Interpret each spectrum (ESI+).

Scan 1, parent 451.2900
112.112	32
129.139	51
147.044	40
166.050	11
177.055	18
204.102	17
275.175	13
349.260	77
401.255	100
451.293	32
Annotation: By mass alone: 129.139 C7H17N2+, 112.112 C7H14N+. Formula: undetermined. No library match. RT = 1.5 min

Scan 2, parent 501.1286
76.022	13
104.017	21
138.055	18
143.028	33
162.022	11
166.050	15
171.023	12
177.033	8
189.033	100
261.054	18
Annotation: Ion formula probably C19H25N4O10S+. Confidence 0.64. RT = 1.5 min

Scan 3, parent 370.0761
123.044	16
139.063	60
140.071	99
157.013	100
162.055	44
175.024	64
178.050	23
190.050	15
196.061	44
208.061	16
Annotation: Ion formula C15H16NO10+; adduct and structure open. A better scan would help confirm this. Confidence 0.92. RT = 1.5 min

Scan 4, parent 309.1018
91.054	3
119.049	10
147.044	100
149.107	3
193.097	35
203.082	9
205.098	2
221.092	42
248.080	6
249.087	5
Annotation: Formula candidates: C13H17N4O3S+ (90% of fragment height). The first would be C13H16N4O3S as [M+H]+. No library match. RT = 1.6 min

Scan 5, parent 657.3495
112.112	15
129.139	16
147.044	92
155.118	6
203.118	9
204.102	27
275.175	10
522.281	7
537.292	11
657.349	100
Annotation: Ion formula probably C34H49N4O9+. Confidence 0.74. RT = 1.7 min.
Possible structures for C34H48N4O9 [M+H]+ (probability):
- O=C1CC(c2ccc(O)cc2)NCCCNCCCCN(C(=O)C=Cc2ccc(OC3OC(CO)C(O)C(O)C3O)cc2)CCCN1 (in silico) (0.11)
- O=C1CC(c2ccc(OC3OC(CO)C(O)C(O)C3O)cc2)NCCCNCCCCN(C(=O)C=Cc2ccc(O)cc2)CCCN1 (in silico) (0.03)
- not listed (0.86)

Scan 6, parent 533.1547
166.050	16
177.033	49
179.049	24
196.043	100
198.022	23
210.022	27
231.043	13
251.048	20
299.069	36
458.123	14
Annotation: Mass differences fit C2H5NO2 to 458.123. Ion C20H29N4O11S+, likely [M+H]+ of C20H28N4O11S; structure open. Likely class: Carboxylic acids and derivatives. Confidence 0.81. RT = 1.7 min

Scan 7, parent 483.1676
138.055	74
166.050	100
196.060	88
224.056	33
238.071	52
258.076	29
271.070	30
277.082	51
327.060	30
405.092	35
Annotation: By mass alone: 138.055 C7H8NO2+. Formula candidates: C25H28N2O6P+ (86% of fragment height). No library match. RT = 1.7 min

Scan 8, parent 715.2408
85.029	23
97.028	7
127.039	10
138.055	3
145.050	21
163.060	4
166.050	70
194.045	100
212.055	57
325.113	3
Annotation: Assigned ions: 212.055 C9H10NO5+, 194.045 C9H8NO4+, 166.050 C8H8NO3+, 85.029 C4H5O2+. Tentatively HMBOA dihexose, COc1ccc2c(c1)OC(OC1OC(CO)C(O)C(OC3OC(CO)C(OC4OC(CO)C(O)C(O)C4O)C(O)C3O)C1O)C(=O)N2O or a related isomer (C27H39NO20, [M+NH4]+). Likely class: Benzoxazines. Confidence 0.52. RT = 1.7 min.
Possible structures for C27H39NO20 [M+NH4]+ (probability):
- HMBOA dihexose, COc1ccc2c(c1)OC(OC1OC(CO)C(O)C(OC3OC(CO)C(OC4OC(CO)C(O)C(O)C4O)C(O)C3O)C1O)C(=O)N2O (0.23)
- not listed (0.77)

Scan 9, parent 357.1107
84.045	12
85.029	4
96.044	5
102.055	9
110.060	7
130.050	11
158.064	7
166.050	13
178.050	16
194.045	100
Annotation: By mass alone: 130.050 C5H8NO3+, 110.060 C6H8NO+, 102.055 C4H8NO2+, 96.044 C5H6NO+, 84.045 C4H6NO+. Formula candidates: C15H21N2O6S+ (97% of fragment height). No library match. RT = 1.7 min

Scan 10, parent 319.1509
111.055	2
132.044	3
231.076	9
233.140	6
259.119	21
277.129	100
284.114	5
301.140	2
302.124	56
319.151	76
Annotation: Mass differences fit NH3 to 302.124. Fragment formulas: 302.124 C14H16N5O3+, 277.129 C13H17N4O3+, 259.119 C13H15N4O2+, 231.076 C12H11N2O3+. Ion formula probably C14H19N6O3+. Confidence 0.77. RT = 1.8 min

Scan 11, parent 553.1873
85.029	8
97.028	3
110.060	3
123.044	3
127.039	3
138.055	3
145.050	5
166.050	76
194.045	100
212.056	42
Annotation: Tentatively DIBOA dihexose, COc1ccc2c(c1)OC(OC1OC(CO)C(O)C(OC3OC(CO)C(O)C(O)C3O)C1O)C(=O)N2O or a related isomer (C21H29NO15, [M+NH4]+). Likely class: Benzoxazines. Confidence 0.53. RT = 1.8 min.
Possible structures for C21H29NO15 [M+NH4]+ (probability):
- DIBOA dihexose, COc1ccc2c(c1)OC(OC1OC(CO)C(O)C(OC3OC(CO)C(O)C(O)C3O)C1O)C(=O)N2O (0.26)
- COc1ccc2c(c1)OC(OC1OC(CO)C(O)C(O)C1O)C(=O)N2OC1OC(CO)C(O)C(O)C1O (0.13)
- COc1ccc2c(c1)OC(OC1OC(COC3OC(CO)C(O)C(O)C3O)C(O)C(O)C1O)C(=O)N2O (in silico) (0.05)
- COc1ccc2c(c1)OC(OC1OC(CO)C(OC3OC(CO)C(O)C(O)C3O)C(O)C1O)C(=O)N2O (in silico) (0.03)
- DIMBOA + O-Hex-Hex, COc1ccc2c(c1)OC(OC1OC(CO)C(O)C(O)C1OC1OC(CO)C(O)C(O)C1O)C(=O)N2O (in silico) (0.03)
- not listed (0.50)

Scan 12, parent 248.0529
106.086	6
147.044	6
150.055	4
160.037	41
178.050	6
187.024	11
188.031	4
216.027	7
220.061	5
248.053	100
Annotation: Mass differences fit CH4O to 216.027, C2H4O2 to 188.031. Tentatively HDMBOA, COc1ccc2c(c1)OC(O)C(=O)N2OC (C10H11NO5, [M+Na]+). Another ion of the same compound would help confirm this. Confidence 0.61. RT = 1.9 min

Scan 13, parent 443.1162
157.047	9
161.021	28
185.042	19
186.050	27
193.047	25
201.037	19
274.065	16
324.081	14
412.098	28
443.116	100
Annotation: Fragment formulas: 193.047 C8H10NaO4+, 185.042 C6H10NaO5+, 161.021 C7H6NaO3+. Ion C17H24NaO12+, likely [M+Na]+ of C17H24O12; structure open. Confidence 0.81. RT = 1.9 min

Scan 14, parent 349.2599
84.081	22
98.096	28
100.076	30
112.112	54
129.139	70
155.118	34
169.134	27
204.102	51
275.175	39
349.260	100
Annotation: Ion formula probably C19H33N4O2+. Confidence 0.61. RT = 1.9 min.
Possible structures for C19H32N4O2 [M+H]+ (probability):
- 8-(4-hydroxyphenyl)-1,5,9,13-tetrazacycloheptadecan-6-one, OC1=NCCCNCCCCNCCCNC(c2ccc(O)cc2)C1 (in silico) (0.09)
- 8-(3-hydroxyphenyl)-1,5,9,13-tetrazacycloheptadecan-6-one, O=C1CC(c2cccc(O)c2)NCCCNCCCCNCCCN1 (0.04)
- NCCCNCCCCNCCCNC(=O)C=Cc1ccc(O)cc1 (in silico) (0.03)
- not listed (0.84)

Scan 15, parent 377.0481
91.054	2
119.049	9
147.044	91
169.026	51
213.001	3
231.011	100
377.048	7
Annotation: Tentatively O=C(O)CC(O)(C(=O)O)C(OC(=O)C=Cc1ccc(O)cc1)C(=O)O (C15H14O10, [M+Na]+). Confidence 0.61. RT = 1.9 min.
Possible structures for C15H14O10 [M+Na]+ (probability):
- O=C(O)CC(O)(C(=O)O)C(OC(=O)C=Cc1ccc(O)cc1)C(=O)O (0.61)
- not listed (0.39)

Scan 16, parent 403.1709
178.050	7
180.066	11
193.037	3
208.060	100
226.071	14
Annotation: Formula candidates: C17H27N2O9+ (100% of fragment height). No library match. RT = 2.0 min

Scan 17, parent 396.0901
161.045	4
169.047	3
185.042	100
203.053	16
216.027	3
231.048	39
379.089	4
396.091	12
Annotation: Likely DIMBOA + O-Hex, COc1ccc2c(c1)OC(OC1OC(CO)C(O)C(O)C1O)C(=O)N2O or a close isomer (C15H19NO10, [M+Na]+). Confidence 0.86. RT = 2.0 min.
Possible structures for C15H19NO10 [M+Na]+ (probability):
- DIMBOA + O-Hex, COc1ccc2c(c1)OC(OC1OC(CO)C(O)C(O)C1O)C(=O)N2O (0.86)
- not listed (0.14)

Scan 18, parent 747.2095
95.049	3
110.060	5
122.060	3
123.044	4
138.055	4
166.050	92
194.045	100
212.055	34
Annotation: Ion formula probably C30H39N2O20+. Likely class: Organooxygen compounds. Confidence 0.88. RT = 2.0 min.
Possible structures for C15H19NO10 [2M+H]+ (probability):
- DIMBOA + O-Hex, COc1ccc2c(c1)OC(OC1OC(CO)C(O)C(O)C1O)C(=O)N2O (0.30)
- not listed (0.70)

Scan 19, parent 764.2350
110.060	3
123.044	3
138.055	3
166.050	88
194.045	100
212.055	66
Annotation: Tentatively DIMBOA + O-Hex, COc1ccc2c(c1)OC(OC1OC(CO)C(O)C(O)C1O)C(=O)N2O or a related isomer (C15H19NO10, [2M+NH4]+). Another ion of the same compound would help confirm this. Confidence 0.53. RT = 2.0 min

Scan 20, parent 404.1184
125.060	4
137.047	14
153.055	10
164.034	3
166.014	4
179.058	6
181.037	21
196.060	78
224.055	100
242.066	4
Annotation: Mass differences fit C6H12O6 to 224.055. Assigned ions: 224.055 C10H10NO5+, 196.060 C9H10NO4+. Tentatively COc1ccc2c(c1OC)OC(OC1OC(CO)C(O)C(O)C1O)C(=O)N2O or a related isomer (C16H21NO11, [M+H]+). Confidence 0.58. RT = 2.0 min.
Possible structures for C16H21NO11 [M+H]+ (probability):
- COc1ccc2c(c1OC)OC(OC1OC(CO)C(O)C(O)C1O)C(=O)N2O (0.58)
- COc1cc2c(cc1OC)N(O)C(=O)C(OC1OC(CO)C(O)C(O)C1O)O2 (in silico) (0.03)
- not listed (0.39)

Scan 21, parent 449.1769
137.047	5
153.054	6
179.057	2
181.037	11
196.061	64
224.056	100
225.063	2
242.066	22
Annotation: Ion C18H29N2O11+, likely [M+NH4]+ of C18H25NO11; structure open. Confidence 0.76. RT = 2.0 min

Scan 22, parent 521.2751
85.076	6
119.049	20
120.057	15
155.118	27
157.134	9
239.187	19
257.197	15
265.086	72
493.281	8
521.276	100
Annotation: Mass differences fit CO to 493.281. Peaks explained: 265.086 C17H13O3+, 155.118 C8H15N2O+. Ion formula probably C29H37N4O5+. Confidence 0.63. RT = 2.0 min

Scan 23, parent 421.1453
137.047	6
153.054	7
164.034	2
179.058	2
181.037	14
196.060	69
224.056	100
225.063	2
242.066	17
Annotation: Likely COc1ccc2c(c1OC)OC(OC1OC(CO)C(O)C(O)C1O)C(=O)N2O or a close isomer (C16H21NO11, [M+NH4]+). Likely class: Organooxygen compounds. Confidence 0.72. RT = 2.0 min.
Possible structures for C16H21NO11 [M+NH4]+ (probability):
- COc1ccc2c(c1OC)OC(OC1OC(CO)C(O)C(O)C1O)C(=O)N2O (0.72)
- not listed (0.28)

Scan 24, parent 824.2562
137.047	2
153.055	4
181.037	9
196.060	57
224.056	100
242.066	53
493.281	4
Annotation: Ion formula probably C32H46N3O22+. Another ion of the same compound would help confirm this. Confidence 0.86. RT = 2.0 min

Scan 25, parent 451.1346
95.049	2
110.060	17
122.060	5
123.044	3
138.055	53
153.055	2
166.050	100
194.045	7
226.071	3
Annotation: Assigned ions: 194.045 C9H8NO4+, 166.050 C8H8NO3+, 138.055 C7H8NO2+, 110.060 C6H8NO+. Ion formula probably C20H23N2O10+. Confidence 0.72. RT = 2.1 min.
Possible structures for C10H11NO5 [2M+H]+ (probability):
- HDMBOA, COc1ccc2c(c1)OC(O)C(=O)N2OC (0.30)
- 4-hydroxy-2,7-dimethoxy-1,4-benzoxazin-3-one, COc1ccc2c(c1)OC(OC)C(=O)N2O (0.14)
- not listed (0.56)

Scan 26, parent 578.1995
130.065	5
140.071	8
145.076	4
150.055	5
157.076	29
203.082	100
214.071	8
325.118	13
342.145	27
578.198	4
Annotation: By mass alone: 157.076 C10H9N2+, 140.071 C7H10NO2+, 130.065 C9H8N+. Formula: undetermined. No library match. RT = 2.1 min

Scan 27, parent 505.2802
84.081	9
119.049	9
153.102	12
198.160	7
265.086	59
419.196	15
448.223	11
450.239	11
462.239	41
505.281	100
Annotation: Fragments: 462.239 C27H32N3O4+, 419.196 C25H27N2O4+, 265.086 C17H13O3+. Ion formula probably C29H37N4O4+. Confidence 0.59. RT = 2.1 min

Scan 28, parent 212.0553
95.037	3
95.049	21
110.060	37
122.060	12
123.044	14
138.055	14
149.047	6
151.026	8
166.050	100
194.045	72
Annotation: Mass differences fit H2O to 194.045, CH2O2 to 166.050, C2H2O3 to 138.055. [M+H]+ of C9H9NO5, probably DIMBOA, COc1ccc2c(c1)OC(O)C(=O)N2O. Likely class: Benzoxazines. Confidence 0.80. RT = 2.1 min.
Possible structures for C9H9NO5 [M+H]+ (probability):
- DIMBOA, COc1ccc2c(c1)OC(O)C(=O)N2O (0.80)
- not listed (0.20)

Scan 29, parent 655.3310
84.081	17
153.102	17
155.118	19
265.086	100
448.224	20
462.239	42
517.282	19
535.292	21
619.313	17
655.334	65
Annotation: Ion formula probably C34H47N4O9+. Confidence 0.56. RT = 2.2 min

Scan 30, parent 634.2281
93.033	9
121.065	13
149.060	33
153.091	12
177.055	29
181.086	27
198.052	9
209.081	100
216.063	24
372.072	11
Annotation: By mass alone: 121.065 C8H9O+, 93.033 C6H5O+. Formula candidates: C34H36NO11+ (100% of fragment height). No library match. RT = 2.3 min

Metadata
Source: Zea mays
Acquired on: Q-Exactive
Preparation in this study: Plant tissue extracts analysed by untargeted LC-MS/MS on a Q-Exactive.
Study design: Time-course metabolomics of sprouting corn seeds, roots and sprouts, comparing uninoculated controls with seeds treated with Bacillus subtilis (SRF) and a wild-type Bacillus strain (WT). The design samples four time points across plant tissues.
Material: sprout
Treatment: uninoculated control
Time: time point T4
Title: Corn Time Laps II
Tags: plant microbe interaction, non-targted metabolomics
